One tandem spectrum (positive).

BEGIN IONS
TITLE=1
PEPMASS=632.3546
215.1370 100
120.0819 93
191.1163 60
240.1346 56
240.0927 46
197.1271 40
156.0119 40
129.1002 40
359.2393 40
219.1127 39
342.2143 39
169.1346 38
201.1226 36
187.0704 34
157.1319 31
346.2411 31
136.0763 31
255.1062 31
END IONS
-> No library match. Formula: undetermined. By mass alone: 136.0763 C8H10NO+. tR 216 s.

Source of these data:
Organisms in the study include: Homo sapiens, Rattus norvegicus
MS platform: maXis
Preparation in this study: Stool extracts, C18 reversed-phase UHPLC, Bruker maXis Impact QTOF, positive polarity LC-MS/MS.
Material: stool
Method: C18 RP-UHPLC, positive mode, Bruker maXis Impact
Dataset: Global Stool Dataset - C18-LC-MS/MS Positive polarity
